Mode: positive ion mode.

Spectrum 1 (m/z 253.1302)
70.065,9 (C4H8N+)
72.081,6 (C4H10N+)
84.081,18 (C5H10N+)
86.096,5 (C5H12N+)
102.055,4 (C4H8NO2+)
110.071,100 (C5H8N3+)
111.075,6
116.071,14 (C5H10NO2+)
118.086,4 (C5H12NO2+)
129.102,3
130.086,8 (C6H12NO2+)
136.062,5
137.046,20 (C5H5N4O+)
138.066,5 (C6H8N3O+)
144.066,4 (C6H10NO3+)
156.077,18 (C6H10N3O2+ (C5H7NO lost))
170.081,3
216.087,9
234.098,9
235.119,49 (C11H15N4O2+ (H2O lost))
236.123,7
253.131,10 (C11H17N4O3+ precursor)
Assignment: Tentatively Histidylproline, NC(Cc1c[nH]cn1)C(=O)N1CCCC1C(=O)O or a related isomer (C11H16N4O3, [M+H]+). Class: Carboxylic acids and derivatives. Retention 19 s.
Ranked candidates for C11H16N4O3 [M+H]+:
Histidylproline, NC(Cc1c[nH]cn1)C(=O)N1CCCC1C(=O)O 0.59
none of these 0.41

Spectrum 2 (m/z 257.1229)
70.065,51 (C4H8N+)
72.081,13 (C4H10N+)
84.045,16 (C4H6NO+)
84.081,44 (C5H10N+)
86.096,9 (C5H12N+)
96.044,16 (C5H6NO+)
104.107,75 (C5H14NO+)
110.071,100 (C5H8N3+)
111.075,15
118.086,10 (C5H12NO2+)
123.055,9 (C6H7N2O+)
126.066,8 (C5H8N3O+)
129.102,17 (C6H13N2O+)
130.086,12 (C6H12NO2+)
137.046,8 (C5H5N4O+)
141.102,14 (C7H13N2O+)
155.082,8 (C7H11N2O2+)
156.077,27 (C6H10N3O2+)
169.097,11 (C8H13N2O2+ (C2H4N2O2 lost))
187.108,24 (C8H15N2O3+ (C2H2N2O lost))
239.112,13
240.053,8
Assignment: C10H17N4O4+; most likely C10H16N4O4 as [M+H]+. No structure assigned. Class: Carboxylic acids and derivatives. Retention 20 s.
Ranked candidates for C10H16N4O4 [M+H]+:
Histidylthreonine, CC(O)C(NC(=O)C(N)Cc1c[nH]cn1)C(=O)O 0.44
none of these 0.56

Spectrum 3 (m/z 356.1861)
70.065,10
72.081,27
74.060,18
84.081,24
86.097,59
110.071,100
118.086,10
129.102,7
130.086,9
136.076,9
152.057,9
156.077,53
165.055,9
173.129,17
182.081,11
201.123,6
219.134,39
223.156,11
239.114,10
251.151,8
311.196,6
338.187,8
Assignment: Tentative composition C21H26NO4+. Retention 22 s.

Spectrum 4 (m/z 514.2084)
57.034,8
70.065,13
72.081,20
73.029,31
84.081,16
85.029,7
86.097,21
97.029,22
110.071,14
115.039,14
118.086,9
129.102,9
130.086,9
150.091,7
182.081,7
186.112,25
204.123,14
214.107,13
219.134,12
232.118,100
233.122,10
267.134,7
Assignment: By mass alone: 118.086 C5H12NO2+, 115.039 C5H7O3+, 86.097 C5H12N+, 85.029 C4H5O2+, 84.081 C5H10N+, 73.029 C3H5O2+, 72.081 C4H10N+, 70.065 C4H8N+, 57.034 C3H5O+. Commonly read as 86.097 (leucine or isoleucine immonium), 84.081 (lysine or pipecolate immonium), though other structures fit. No formula scored well. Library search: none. Retention 22 s.

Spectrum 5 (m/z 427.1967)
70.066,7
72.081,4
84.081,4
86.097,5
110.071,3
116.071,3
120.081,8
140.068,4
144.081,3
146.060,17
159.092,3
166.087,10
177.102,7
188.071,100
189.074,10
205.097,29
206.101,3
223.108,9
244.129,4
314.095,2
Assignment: By mass alone: 86.097 C5H12N+, 70.066 C4H8N+. Formula candidates: C22H27N4O5+ 0.30. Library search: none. Retention 60 s.

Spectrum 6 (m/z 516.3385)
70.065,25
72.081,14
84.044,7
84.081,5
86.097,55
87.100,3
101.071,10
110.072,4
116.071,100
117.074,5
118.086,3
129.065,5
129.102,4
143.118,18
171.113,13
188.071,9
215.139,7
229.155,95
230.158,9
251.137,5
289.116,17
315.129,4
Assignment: By mass alone: 116.071 C5H10NO2+, 101.071 C4H9N2O+, 86.097 C5H12N+, 84.044 C4H6NO+, 72.081 C4H10N+, 70.065 C4H8N+. Commonly read as 86.097 (leucine or isoleucine immonium), 70.065 (proline immonium), though other structures fit. No formula scored well. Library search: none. Retention 62 s.

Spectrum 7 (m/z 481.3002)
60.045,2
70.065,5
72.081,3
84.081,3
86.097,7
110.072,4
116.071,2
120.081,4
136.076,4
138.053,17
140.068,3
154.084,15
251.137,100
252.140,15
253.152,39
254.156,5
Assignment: By mass alone: 86.097 C5H12N+, 70.065 C4H8N+. No formula scored well. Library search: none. Retention 72 s.

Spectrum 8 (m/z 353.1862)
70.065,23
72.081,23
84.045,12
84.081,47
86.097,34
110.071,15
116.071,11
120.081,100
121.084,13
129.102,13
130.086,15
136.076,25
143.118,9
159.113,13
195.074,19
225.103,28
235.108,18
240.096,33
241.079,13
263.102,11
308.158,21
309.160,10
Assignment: By mass alone: 116.071 C5H10NO2+, 86.097 C5H12N+, 84.081 C5H10N+, 84.045 C4H6NO+, 72.081 C4H10N+, 70.065 C4H8N+. Commonly read as 86.097 (leucine or isoleucine immonium), 84.081 (lysine or pipecolate immonium), 70.065 (proline immonium), though other structures fit. No formula scored well. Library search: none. Retention 74 s.

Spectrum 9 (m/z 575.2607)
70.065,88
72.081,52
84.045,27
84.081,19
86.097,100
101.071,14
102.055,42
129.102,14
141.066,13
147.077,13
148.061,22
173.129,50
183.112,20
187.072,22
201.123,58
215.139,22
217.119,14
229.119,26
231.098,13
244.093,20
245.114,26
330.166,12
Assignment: By mass alone: 141.066 C6H9N2O2+, 102.055 C4H8NO2+, 101.071 C4H9N2O+, 86.097 C5H12N+, 84.081 C5H10N+, 84.045 C4H6NO+, 72.081 C4H10N+, 70.065 C4H8N+. Commonly read as 86.097 (leucine or isoleucine immonium), 84.081 (lysine or pipecolate immonium), 84.045 (glutamate or glutamine fragment), though other structures fit. No formula scored well. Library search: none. Retention 85 s.

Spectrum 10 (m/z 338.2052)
56.050,7 (C3H6N+)
60.045,7 (C2H6NO+)
70.065,30 (C4H8N+)
72.081,29 (C4H10N+)
74.060,8 (C3H8NO+)
84.045,13 (C4H6NO+)
84.081,42 (C5H10N+)
86.097,52 (C5H12N+)
90.055,7 (C3H8NO2+)
102.055,8 (C4H8NO2+)
104.053,9
110.071,11 (C5H8N3+)
112.037,13 (C3H7NNaO2+)
120.081,12
129.102,21 (C6H13N2O+)
130.086,11 (C6H12NO2+)
136.076,20 (C8H10NO+)
164.069,12 (C7H11NNaO2+)
193.097,14
209.129,14 (C11H17N2O2+)
267.168,13 (C12H24N2NaO3+ (C3H5NO lost))
338.206,100 (C15H29N3NaO4+ precursor)
Assignment: Tentative composition C15H29N3NaO4+. Retention 90 s.

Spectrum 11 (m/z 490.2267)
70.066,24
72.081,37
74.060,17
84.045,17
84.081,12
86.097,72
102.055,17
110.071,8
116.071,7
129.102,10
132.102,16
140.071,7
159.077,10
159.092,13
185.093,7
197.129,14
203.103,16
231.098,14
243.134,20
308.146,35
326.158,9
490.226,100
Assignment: By mass alone: 159.092 C10H11N2+, 116.071 C5H10NO2+, 102.055 C4H8NO2+, 86.097 C5H12N+, 84.081 C5H10N+, 84.045 C4H6NO+, 74.060 C3H8NO+, 72.081 C4H10N+, 70.066 C4H8N+. Commonly read as 159.092 (tryptophan immonium), 86.097 (leucine or isoleucine immonium), 84.081 (lysine or pipecolate immonium), though other structures fit. No formula scored well. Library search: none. Retention 91 s.

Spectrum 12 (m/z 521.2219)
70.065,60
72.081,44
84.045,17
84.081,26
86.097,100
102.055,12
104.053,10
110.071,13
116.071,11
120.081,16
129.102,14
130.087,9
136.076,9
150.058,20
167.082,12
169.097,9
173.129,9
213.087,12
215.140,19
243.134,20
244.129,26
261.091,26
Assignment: By mass alone: 116.071 C5H10NO2+, 102.055 C4H8NO2+, 86.097 C5H12N+, 84.081 C5H10N+, 84.045 C4H6NO+, 72.081 C4H10N+, 70.065 C4H8N+. Commonly read as 86.097 (leucine or isoleucine immonium), 84.081 (lysine or pipecolate immonium), 84.045 (glutamate or glutamine fragment), though other structures fit. No formula scored well. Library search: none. Retention 104 s.

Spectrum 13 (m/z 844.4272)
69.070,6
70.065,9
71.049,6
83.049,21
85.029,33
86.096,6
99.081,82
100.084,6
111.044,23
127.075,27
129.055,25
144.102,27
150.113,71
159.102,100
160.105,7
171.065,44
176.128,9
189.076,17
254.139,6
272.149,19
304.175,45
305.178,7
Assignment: By mass alone: 150.113 C6H16NO3+, 86.096 C5H12N+, 85.029 C4H5O2+, 71.049 C4H7O+, 70.065 C4H8N+, 69.070 C5H9+. No formula scored well. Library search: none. Retention 107 s.

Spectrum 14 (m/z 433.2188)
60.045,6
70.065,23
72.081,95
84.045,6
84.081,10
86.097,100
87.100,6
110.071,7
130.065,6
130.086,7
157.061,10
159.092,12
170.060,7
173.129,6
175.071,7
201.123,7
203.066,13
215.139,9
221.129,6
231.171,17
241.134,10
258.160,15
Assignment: By mass alone: 159.092 C10H11N2+, 130.065 C9H8N+, 86.097 C5H12N+, 84.081 C5H10N+, 84.045 C4H6NO+, 72.081 C4H10N+, 70.065 C4H8N+, 60.045 C2H6NO+. Commonly read as 86.097 (leucine or isoleucine immonium), 70.065 (proline immonium), though other structures fit. Formula candidates: C19H33N2O9+ 0.16; C20H29N6O5+ 0.10. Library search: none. Retention 112 s.

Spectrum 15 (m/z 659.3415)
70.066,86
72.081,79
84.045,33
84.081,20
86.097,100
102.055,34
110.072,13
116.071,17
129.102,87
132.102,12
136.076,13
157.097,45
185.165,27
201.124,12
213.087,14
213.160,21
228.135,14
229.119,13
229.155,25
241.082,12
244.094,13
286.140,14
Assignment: By mass alone: 132.102 C6H14NO2+, 116.071 C5H10NO2+, 102.055 C4H8NO2+, 86.097 C5H12N+, 84.081 C5H10N+, 84.045 C4H6NO+, 72.081 C4H10N+, 70.066 C4H8N+. Commonly read as 86.097 (leucine or isoleucine immonium), 84.081 (lysine or pipecolate immonium), 84.045 (glutamate or glutamine fragment), though other structures fit. No formula scored well. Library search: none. Retention 115 s.

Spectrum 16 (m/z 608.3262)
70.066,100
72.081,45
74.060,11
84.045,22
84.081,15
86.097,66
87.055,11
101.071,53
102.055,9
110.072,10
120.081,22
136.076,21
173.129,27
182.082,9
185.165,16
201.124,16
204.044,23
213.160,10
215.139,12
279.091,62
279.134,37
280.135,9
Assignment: By mass alone: 102.055 C4H8NO2+, 101.071 C4H9N2O+, 87.055 C3H7N2O+, 86.097 C5H12N+, 84.081 C5H10N+, 84.045 C4H6NO+, 74.060 C3H8NO+, 72.081 C4H10N+, 70.066 C4H8N+. Commonly read as 86.097 (leucine or isoleucine immonium), 84.081 (lysine or pipecolate immonium), 84.045 (glutamate or glutamine fragment), though other structures fit. No formula scored well. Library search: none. Retention 123 s.

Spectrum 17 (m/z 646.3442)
70.066,56 (C4H8N+)
72.081,26 (C4H10N+)
74.060,9 (C3H8NO+)
84.045,13 (C4H6NO+)
84.081,13 (C5H10N+)
86.097,100 (C5H12N+)
101.071,13 (C4H9N2O+)
102.055,8 (C4H8NO2+)
110.071,8 (C5H8N3+)
116.071,11 (C5H10NO2+)
120.081,11
129.103,10 (C6H13N2O+)
132.102,10 (C6H14NO2+)
136.076,8 (C8H10NO+)
143.118,10 (C7H15N2O+)
171.077,8 (C7H11N2O3+)
173.129,16 (C8H17N2O2+)
187.144,15 (C9H19N2O2+)
201.124,14 (C9H17N2O3+)
215.139,16 (C10H19N2O3+)
229.155,15 (C11H21N2O3+)
368.217,12
Assignment: Tentative composition C27H48N7O11+. A better scan would help confirm this. Retention 136 s.

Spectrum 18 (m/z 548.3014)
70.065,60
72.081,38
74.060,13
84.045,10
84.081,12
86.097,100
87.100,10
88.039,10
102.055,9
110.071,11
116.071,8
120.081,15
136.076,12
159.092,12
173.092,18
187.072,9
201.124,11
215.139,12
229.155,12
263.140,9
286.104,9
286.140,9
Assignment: By mass alone: 159.092 C10H11N2+, 116.071 C5H10NO2+, 102.055 C4H8NO2+, 88.039 C3H6NO2+, 86.097 C5H12N+, 84.081 C5H10N+, 84.045 C4H6NO+, 74.060 C3H8NO+, 72.081 C4H10N+, 70.065 C4H8N+. Commonly read as 86.097 (leucine or isoleucine immonium), 70.065 (proline immonium), though other structures fit. No formula scored well. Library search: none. Retention 137 s.

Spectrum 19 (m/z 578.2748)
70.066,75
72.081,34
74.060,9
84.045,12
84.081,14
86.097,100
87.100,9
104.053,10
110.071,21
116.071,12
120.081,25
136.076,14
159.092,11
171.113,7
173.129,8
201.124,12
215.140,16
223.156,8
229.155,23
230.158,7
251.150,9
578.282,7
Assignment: By mass alone: 159.092 C10H11N2+, 116.071 C5H10NO2+, 86.097 C5H12N+, 84.081 C5H10N+, 84.045 C4H6NO+, 74.060 C3H8NO+, 72.081 C4H10N+, 70.066 C4H8N+. Commonly read as 86.097 (leucine or isoleucine immonium), 70.066 (proline immonium), though other structures fit. No formula scored well. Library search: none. Retention 140 s.

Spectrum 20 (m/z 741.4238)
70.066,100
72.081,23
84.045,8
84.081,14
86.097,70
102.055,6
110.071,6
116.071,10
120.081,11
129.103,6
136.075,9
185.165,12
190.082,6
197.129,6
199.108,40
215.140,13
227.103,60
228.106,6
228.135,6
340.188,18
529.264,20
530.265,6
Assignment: By mass alone: 116.071 C5H10NO2+, 102.055 C4H8NO2+, 86.097 C5H12N+, 84.081 C5H10N+, 84.045 C4H6NO+, 72.081 C4H10N+, 70.066 C4H8N+. Commonly read as 86.097 (leucine or isoleucine immonium), 70.066 (proline immonium), though other structures fit. No formula scored well. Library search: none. Retention 143 s.

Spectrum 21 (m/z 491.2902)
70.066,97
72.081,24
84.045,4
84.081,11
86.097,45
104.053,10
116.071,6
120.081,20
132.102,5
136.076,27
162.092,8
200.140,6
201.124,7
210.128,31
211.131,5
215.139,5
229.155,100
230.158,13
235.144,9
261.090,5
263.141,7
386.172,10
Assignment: By mass alone: 116.071 C5H10NO2+, 86.097 C5H12N+, 84.081 C5H10N+, 72.081 C4H10N+, 70.066 C4H8N+. Commonly read as 86.097 (leucine or isoleucine immonium), 70.066 (proline immonium), though other structures fit. No formula scored well. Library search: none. Retention 144 s.

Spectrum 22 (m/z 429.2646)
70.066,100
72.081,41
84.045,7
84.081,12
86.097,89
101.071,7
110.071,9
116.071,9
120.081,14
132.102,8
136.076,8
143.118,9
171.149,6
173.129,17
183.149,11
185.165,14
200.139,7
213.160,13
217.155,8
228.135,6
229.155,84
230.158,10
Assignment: By mass alone: 116.071 C5H10NO2+, 101.071 C4H9N2O+, 86.097 C5H12N+, 84.081 C5H10N+, 84.045 C4H6NO+, 72.081 C4H10N+, 70.066 C4H8N+. Commonly read as 86.097 (leucine or isoleucine immonium), 70.066 (proline immonium), though other structures fit. No formula scored well. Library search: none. Retention 144 s.

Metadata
Organism or sample type: Mus musculus
Mass spectrometer: Q Exactive
Material: feces
Strain: C57BL/6N
Method: C18 UHPLC, Q Exactive, positive mode
Dataset: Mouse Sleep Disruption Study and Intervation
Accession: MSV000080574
